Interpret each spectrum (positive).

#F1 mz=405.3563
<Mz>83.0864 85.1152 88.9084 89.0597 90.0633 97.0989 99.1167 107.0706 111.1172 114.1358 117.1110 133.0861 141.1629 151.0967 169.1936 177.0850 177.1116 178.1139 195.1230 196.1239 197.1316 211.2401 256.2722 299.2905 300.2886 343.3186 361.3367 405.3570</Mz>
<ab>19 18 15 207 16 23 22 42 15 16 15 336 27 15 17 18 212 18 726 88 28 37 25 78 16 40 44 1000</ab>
<label>"" "" "" "" "" "" "" "C4H11O3+" "" "" "" "" "" "" "" "" "" "" "C8H19O5+" "" "" "C15H31+" "" "" "" "C21H43O3+ (loss of C2H6O2)" "" "C23H49O5+ (precursor)"</label>
Identity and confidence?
[M+H]+ of C23H48O5; a weak lead is 2-[2-[2-(2-pentadecoxyethoxy)ethoxy]ethoxy]ethanol, CCCCCCCCCCCCCCCOCCOCCOCCOCCO or something close to it. Likely class: Organooxygen compounds. Confidence 0.64. It comes off at 461 s.
Chance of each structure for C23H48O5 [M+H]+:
  2-[2-[2-(2-pentadecoxyethoxy)ethoxy]ethoxy]ethanol, CCCCCCCCCCCCCCCOCCOCCOCCOCCO 64%
  other 36%

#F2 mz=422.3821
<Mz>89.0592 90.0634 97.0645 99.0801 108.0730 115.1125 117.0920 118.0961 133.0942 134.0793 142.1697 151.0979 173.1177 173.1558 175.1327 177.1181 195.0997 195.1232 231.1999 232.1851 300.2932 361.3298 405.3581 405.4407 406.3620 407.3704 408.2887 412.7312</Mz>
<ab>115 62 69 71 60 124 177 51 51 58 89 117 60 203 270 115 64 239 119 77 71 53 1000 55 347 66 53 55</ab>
<label>"" "" "C6H9O+" "C6H11O+" "" "C7H15O+" "C6H13O2+" "" "" "" "" "C6H15O4+" "C9H17O3+" "" "C9H19O3+" "" "" "C8H19O5+" "" "" "" "C21H45O4+ (loss of C2H7NO)" "C23H49O5+ (loss of NH3)" "" "" "" "" ""</label>
Annotation?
Ion formula probably C23H52NO5+. A better scan would help confirm this. Confidence 0.71. It comes off at 463 s.
Chance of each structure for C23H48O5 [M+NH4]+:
  2-[2-[2-(2-pentadecoxyethoxy)ethoxy]ethoxy]ethanol, CCCCCCCCCCCCCCCOCCOCCOCCOCCO 29%
  other 71%

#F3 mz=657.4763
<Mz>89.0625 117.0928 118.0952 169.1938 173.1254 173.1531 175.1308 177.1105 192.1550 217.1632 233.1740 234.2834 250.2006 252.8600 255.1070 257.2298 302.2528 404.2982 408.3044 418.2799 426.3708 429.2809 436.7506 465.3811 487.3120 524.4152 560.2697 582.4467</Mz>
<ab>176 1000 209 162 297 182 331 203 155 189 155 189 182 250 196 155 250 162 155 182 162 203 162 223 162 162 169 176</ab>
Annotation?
Ion formula probably C33H69O12+. A better scan would help confirm this. Some main peaks are unassigned, so the spectrum may be mixed. It comes off at 470 s.

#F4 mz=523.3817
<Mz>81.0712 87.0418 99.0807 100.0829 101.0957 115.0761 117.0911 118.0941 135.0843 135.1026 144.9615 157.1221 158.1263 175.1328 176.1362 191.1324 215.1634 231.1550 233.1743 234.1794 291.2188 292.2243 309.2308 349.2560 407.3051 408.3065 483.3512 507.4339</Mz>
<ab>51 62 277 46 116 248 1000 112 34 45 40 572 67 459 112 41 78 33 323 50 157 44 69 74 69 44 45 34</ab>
<label>"C6H9+" "" "C6H11O+" "" "C6H13O+" "C6H11O2+" "C6H13O2+" "" "" "C6H15O3+" "" "C9H17O2+" "" "C9H19O3+" "" "" "C12H23O3+" "" "C12H25O4+" "" "C15H31O5+" "" "C15H33O6+" "C18H37O6+" "C21H43O7+" "" "C24H51O9+ (loss of C3H4)" ""</label>
Which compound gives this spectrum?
Likely formula C27H54O9 ([M+H]+, ion C27H55O9+). Likely class: Organooxygen compounds. Confidence 0.86. It comes off at 472 s.

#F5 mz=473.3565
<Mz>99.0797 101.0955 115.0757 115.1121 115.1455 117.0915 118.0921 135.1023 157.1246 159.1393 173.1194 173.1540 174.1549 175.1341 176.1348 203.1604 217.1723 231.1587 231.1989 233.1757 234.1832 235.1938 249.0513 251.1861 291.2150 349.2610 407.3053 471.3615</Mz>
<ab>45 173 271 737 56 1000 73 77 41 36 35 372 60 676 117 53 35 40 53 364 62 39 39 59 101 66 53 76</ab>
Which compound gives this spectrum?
Formula candidates: C25H49N2O6+ (81% of fragment height). It comes off at 474 s.

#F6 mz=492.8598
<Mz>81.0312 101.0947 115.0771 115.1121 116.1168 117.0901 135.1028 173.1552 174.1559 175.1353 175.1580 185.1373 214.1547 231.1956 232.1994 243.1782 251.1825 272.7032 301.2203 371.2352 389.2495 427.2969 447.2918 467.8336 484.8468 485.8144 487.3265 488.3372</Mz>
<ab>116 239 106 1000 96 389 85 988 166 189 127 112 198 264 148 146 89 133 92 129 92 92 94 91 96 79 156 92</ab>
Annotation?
Low-mass fragments fit 115.0771 C6H11O2+. It comes off at 475 s.

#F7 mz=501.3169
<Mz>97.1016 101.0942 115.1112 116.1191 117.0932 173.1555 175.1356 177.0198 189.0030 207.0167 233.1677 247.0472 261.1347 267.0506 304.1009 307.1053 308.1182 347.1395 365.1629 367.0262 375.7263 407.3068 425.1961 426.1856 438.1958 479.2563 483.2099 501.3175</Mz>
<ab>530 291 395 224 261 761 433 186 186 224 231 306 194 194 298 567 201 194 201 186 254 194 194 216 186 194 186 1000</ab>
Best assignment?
Low-mass fragments fit 116.1191 C5H14N3+, 97.1016 C7H13+. It comes off at 479 s.

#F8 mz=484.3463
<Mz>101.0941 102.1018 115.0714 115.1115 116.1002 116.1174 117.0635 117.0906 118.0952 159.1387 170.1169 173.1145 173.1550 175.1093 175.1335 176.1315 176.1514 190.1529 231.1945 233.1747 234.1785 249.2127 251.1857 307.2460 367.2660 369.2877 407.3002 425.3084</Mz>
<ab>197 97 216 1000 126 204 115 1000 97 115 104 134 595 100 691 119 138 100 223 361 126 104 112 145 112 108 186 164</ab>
<label>"" "" "" "C7H15O+" "" "" "" "C6H13O2+" "" "C9H19O2+" "C9H16NO2+" "" "C10H21O2+" "" "C9H19O3+" "" "" "" "C13H27O3+" "C12H25O4+" "" "" "C12H27O5+" "C16H35O5+" "C18H39O7+" "" "C21H43O7+ (loss of C2H7NO2)" "C21H45O8+ (loss of C2H5NO)"</label>
Which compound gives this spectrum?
Likely formula C23H46O9 ([M+NH4]+, ion C23H50NO9+). A better scan would help confirm this. Confidence 0.72. It comes off at 487 s.

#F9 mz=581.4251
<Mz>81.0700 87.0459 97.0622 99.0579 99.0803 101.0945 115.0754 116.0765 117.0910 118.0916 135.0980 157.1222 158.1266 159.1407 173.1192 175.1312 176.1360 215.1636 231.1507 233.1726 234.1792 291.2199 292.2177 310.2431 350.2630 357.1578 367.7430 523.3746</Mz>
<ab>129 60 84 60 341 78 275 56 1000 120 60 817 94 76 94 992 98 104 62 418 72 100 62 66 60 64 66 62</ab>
<label>"C6H9+" "C4H7O2+" "" "" "C6H11O+" "C6H13O+" "C6H11O2+" "" "C6H13O2+" "" "" "C9H17O2+" "" "" "C9H17O3+" "C9H19O3+" "" "C12H23O3+" "" "C12H25O4+" "" "C15H31O5+" "" "" "" "" "" ""</label>
Identity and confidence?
Likely formula C30H60O10 ([M+H]+, ion C30H61O10+). Confidence 0.86. It comes off at 493 s.
Chance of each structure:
  PPG (10), CC(O)COC(C)COC(C)COC(C)COC(C)COC(C)COC(C)COC(C)COC(C)COC(C)CO as [M+H-H2O]+ 8%
  1,5,9,13,17,21,25,29,33,37-decaoxacyclotetracontane, C1COCCCOCCCOCCCOCCCOCCCOCCCOCCCOCCCOCCCOC1 as [M+H]+ 3%
  other 89%

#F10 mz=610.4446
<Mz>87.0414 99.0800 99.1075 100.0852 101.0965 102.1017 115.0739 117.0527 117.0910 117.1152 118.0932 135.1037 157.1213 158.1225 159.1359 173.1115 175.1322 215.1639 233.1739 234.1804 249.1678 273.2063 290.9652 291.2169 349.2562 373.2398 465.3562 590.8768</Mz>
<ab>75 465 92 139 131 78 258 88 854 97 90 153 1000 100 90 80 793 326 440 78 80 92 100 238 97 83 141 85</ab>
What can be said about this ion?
Low-mass fragments fit 117.1152 C4H13N4+, 102.1017 C4H12N3+. It comes off at 505 s.

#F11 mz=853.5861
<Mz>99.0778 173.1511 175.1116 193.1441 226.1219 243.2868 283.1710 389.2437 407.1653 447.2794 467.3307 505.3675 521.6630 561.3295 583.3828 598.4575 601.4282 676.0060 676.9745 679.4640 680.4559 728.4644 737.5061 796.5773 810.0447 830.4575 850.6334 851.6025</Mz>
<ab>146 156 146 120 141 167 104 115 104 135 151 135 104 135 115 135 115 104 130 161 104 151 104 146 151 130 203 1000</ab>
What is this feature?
Ion formula probably C42H86NaO15+. Another ion of the same compound would help confirm this. It comes off at 505 s.

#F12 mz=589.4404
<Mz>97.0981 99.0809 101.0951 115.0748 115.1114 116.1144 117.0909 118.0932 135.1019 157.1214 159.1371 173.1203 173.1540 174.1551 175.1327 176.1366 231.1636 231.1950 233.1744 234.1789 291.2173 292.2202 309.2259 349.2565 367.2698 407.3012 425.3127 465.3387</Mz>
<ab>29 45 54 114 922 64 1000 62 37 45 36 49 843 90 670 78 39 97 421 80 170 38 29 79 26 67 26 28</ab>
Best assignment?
Formula candidates: C31H61N2O8+ (84% of fragment height). It comes off at 518 s.

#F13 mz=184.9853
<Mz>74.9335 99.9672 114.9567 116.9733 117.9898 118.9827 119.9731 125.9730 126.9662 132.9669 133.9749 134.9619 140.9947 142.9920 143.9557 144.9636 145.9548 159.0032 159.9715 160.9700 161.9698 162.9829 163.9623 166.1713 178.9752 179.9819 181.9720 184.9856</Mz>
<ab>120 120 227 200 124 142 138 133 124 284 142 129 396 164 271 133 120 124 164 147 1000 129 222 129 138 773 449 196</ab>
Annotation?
Reads as inorganic or metal-containing ion. A better scan would help confirm this. Confidence 0.78. It comes off at 600 s.

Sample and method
Species: Homo sapiens
MS platform: maXis
Material: skin swab, armpit
Time: Week 12
Clinical group: healthy
Method: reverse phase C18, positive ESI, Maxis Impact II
Title: Lululemon clothes study
